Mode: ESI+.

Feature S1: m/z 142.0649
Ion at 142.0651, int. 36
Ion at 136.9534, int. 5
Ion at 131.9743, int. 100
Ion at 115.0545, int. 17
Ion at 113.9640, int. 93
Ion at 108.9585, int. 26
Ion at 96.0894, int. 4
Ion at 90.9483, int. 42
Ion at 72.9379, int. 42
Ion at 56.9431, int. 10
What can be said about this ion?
Ion formula C10H8N+; adduct and structure open. May be an in-source fragment. Some main peaks are unassigned, so the spectrum may be mixed. Observed at 5.9 min.

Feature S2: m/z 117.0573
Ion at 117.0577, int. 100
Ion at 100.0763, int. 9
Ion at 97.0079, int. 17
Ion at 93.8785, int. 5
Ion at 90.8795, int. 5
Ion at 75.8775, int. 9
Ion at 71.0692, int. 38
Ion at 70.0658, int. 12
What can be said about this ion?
Unassigned. Observed at 5.9 min.

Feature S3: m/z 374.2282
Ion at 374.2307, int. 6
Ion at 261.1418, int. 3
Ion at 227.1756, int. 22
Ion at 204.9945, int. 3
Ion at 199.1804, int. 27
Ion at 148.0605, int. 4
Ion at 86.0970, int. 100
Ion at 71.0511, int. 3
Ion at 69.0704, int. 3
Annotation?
Tentatively Ile-Ile-Glu, CCC(C)C(N)C(=O)NC(C(=O)NC(CCC(=O)O)C(=O)O)C(C)CC or a related isomer (C17H31N3O6, [M+H]+). (p = 0.51). Observed at 5.9 min.
Assigned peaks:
  374.2307: C17H32N3O6+ precursor
  227.1756: C12H23N2O2+ (C5H9NO4 lost)
  199.1804: C11H23N2O+ (C6H9NO5 lost)
  148.0605: C5H10NO4+
  86.0970: C5H12N+
Candidates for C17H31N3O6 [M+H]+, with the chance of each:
  Ile-Ile-Glu, CCC(C)C(N)C(=O)NC(C(=O)NC(CCC(=O)O)C(=O)O)C(C)CC 0.16
  Leu-Leu-Glu, CC(C)CC(N)C(=O)NC(CC(C)C)C(=O)NC(CCC(=O)O)C(=O)O 0.10
  Ile-Leu-Glu, CCC(C)C(N)C(=O)NC(CC(C)C)C(=O)NC(CCC(=O)O)C(=O)O 0.07
  Leu-Ile-Glu, CCC(C)C(NC(=O)C(N)CC(C)C)C(=O)NC(CCC(=O)O)C(=O)O 0.05
  something else 0.62

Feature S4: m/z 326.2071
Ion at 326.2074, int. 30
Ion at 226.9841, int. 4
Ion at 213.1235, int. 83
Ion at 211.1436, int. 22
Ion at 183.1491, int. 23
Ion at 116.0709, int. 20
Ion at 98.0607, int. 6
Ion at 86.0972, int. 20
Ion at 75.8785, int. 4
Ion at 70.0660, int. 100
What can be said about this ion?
Tentatively Ile-Pro-Pro, CCC(C)C(N)C(=O)N1CCCC1C(=O)N1CCCC1C(=O)O or a related isomer (C16H27N3O4, [M+H]+). Likely class: Polypeptides. (p = 0.56). Observed at 6.0 min.
Assigned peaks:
  326.2074: C16H28N3O4+ precursor
  213.1235: C10H17N2O3+ (C6H11NO lost)
  183.1491: C10H19N2O+ (C6H9NO3 lost)
  116.0709: C5H10NO2+
  98.0607: C5H8NO+
  86.0972: C5H12N+
  70.0660: C4H8N+
Candidates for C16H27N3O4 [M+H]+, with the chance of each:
  Ile-Pro-Pro, CCC(C)C(N)C(=O)N1CCCC1C(=O)N1CCCC1C(=O)O 0.56
  Leu-Pro-Pro, CC(C)CC(N)C(=O)N1CCCC1C(=O)N1CCCC1C(=O)O 0.13
  something else 0.31

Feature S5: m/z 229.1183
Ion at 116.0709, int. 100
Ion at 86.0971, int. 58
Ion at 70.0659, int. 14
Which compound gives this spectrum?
Tentative composition C10H17N2O4+. Likely class: Carboxylic acids and derivatives. (p = 0.59). Observed at 6.0 min.
Assigned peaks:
  116.0709: C5H10NO2+ (C5H7NO2 lost)
  86.0971: C5H12N+ (C5H5NO4 lost)
  70.0659: C4H8N+ (C6H9NO4 lost)

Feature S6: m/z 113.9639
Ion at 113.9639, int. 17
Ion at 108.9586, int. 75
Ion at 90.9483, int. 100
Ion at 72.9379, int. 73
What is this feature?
Reads as iron adduct ion (FeC2H4NO+). (p = 0.97). Observed at 6.0 min.

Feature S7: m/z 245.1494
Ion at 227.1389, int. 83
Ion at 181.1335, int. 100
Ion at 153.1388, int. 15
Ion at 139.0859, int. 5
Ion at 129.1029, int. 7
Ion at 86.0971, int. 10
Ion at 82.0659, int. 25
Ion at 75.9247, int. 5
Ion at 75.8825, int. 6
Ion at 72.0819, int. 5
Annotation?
Likely formula C11H20N2O4 ([M+H]+, ion C11H21N2O4+). (p = 0.78). Observed at 6.0 min.
Assigned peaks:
  227.1389: C11H19N2O3+ (H2O lost)
  181.1335: C10H17N2O+ (CH2O2 + H2O lost)
  153.1388: C9H17N2+ (C2H4O4 lost)
  129.1029: C6H13N2O+ (C5H8O3 lost)
  86.0971: C5H12N+ (C6H9NO4 lost)
  82.0659: C5H8N+ (C6H13NO4 lost)
  72.0819: C4H10N+ (C7H11NO4 lost)

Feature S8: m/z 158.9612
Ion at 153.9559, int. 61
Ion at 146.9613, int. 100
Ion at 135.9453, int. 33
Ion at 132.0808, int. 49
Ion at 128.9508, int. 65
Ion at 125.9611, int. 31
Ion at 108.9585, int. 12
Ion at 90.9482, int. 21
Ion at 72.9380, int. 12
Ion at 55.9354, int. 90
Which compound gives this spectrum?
Reads as inorganic or metal-containing ion. (p = 0.80). Observed at 6.0 min.

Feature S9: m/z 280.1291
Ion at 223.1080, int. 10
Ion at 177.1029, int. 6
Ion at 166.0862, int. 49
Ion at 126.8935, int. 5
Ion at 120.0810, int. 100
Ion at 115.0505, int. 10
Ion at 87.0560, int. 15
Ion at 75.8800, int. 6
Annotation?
[M+H]+ of C13H17N3O4; probably Gly-Gly-Phe, NCC(=O)NCC(=O)NC(Cc1ccccc1)C(=O)O or a near isomer. Likely class: Carboxylic acids and derivatives. (p = 0.74). Observed at 6.1 min.
Assigned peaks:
  223.1080: C11H15N2O3+ (C2H3NO lost)
  177.1029: C10H13N2O+ (C3H5NO3 lost)
  166.0862: C9H12NO2+ (C4H6N2O2 lost)
  120.0810: C8H10N+ (C5H8N2O4 lost)
  115.0505: C4H7N2O2+ (C9H11NO2 lost)
  87.0560: C3H7N2O+ (C10H11NO3 lost)
Candidates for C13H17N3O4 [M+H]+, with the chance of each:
  Gly-Gly-Phe, NCC(=O)NCC(=O)NC(Cc1ccccc1)C(=O)O 0.74
  something else 0.26

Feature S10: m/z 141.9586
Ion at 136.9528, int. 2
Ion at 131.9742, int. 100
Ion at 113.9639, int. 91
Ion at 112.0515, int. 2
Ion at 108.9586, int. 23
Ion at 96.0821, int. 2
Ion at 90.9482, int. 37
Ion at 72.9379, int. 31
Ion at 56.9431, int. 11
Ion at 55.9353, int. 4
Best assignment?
Reads as inorganic or metal-containing ion. (p = 0.80). Observed at 6.1 min.

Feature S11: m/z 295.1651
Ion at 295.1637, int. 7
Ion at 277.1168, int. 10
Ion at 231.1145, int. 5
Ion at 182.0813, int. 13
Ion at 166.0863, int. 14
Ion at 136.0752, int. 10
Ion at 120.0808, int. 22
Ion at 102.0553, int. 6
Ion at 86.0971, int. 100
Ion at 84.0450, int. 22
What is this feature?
Tentatively H-Leu-Tyr-OH, CC(C)CC(N)C(=O)NC(Cc1ccc(O)cc1)C(=O)O or a related isomer (C15H22N2O4, [M+H]+). Likely class: Carboxylic acids and derivatives. (p = 0.55). Observed at 6.2 min.
Assigned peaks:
  295.1637: C15H23N2O4+ precursor
  231.1145: C13H15N2O2+ (C2H8O2 lost)
  182.0813: C9H12NO3+ (C6H11NO lost)
  166.0863: C9H12NO2+ (C6H11NO2 lost)
  136.0752: C8H10NO+ (C7H13NO3 lost)
  120.0808: C8H10N+ (C7H13NO4 lost)
  102.0553: C4H8NO2+ (C11H15NO2 lost)
  86.0971: C5H12N+
  84.0450: C4H6NO+
Candidates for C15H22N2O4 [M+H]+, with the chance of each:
  H-Leu-Tyr-OH, CC(C)CC(N)C(=O)NC(Cc1ccc(O)cc1)C(=O)O 0.55
  Ile-Tyr, CCC(C)C(N)C(=O)NC(Cc1ccc(O)cc1)C(=O)O 0.11
  something else 0.34

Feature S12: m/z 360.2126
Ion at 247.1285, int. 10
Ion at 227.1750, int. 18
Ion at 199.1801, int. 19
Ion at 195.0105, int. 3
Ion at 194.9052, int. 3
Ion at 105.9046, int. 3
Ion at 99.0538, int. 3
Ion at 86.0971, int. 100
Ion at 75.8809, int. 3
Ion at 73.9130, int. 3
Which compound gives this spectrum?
Likely formula C16H29N3O6 ([M+H]+, ion C16H30N3O6+). (p = 0.98). Observed at 6.2 min.
Assigned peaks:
  86.0971: C5H12N+
Candidates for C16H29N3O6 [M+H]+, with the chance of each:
  Ile-Ile-Asp, CCC(C)C(N)C(=O)NC(C(=O)NC(CC(=O)O)C(=O)O)C(C)CC 0.11
  Ile-Leu-Asp, CCC(C)C(N)C(=O)NC(CC(C)C)C(=O)NC(CC(=O)O)C(=O)O 0.09
  Leu-Ile-Asp, CCC(C)C(NC(=O)C(N)CC(C)C)C(=O)NC(CC(=O)O)C(=O)O 0.08
  Leu-Leu-Asp, CC(C)CC(N)C(=O)NC(CC(C)C)C(=O)NC(CC(=O)O)C(=O)O 0.06
  something else 0.66

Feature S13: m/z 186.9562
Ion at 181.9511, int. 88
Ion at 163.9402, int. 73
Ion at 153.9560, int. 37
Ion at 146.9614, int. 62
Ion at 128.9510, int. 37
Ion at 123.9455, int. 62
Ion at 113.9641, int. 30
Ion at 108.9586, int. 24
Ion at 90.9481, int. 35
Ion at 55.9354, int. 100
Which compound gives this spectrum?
Reads as inorganic or metal-containing ion. (p = 0.80). Observed at 6.2 min.

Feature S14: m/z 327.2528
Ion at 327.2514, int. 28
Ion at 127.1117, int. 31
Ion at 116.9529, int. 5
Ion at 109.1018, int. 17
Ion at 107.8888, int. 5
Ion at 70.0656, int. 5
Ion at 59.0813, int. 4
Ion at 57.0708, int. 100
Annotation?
Tentative composition C19H35O4+. Observed at 6.3 min.
Assigned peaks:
  327.2514: C19H35O4+ precursor
  127.1117: C8H15O+
  109.1018: C8H13+
  57.0708: C4H9+

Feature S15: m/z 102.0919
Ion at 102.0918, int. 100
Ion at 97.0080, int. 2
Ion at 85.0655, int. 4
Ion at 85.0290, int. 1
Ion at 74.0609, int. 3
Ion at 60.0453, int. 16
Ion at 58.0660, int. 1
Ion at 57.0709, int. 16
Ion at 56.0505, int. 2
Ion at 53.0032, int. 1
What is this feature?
Precursor loses NH3 to 85.0655, C2H4 to 74.0609, C3H6 to 60.0453, CH3NO to 57.0709. By mass alone: 85.0655 C5H9O+. Observed at 6.3 min.

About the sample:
Instrument: Q Exactive
Method: iterative inclusion list acquisition
Material: sewage sludge
Title: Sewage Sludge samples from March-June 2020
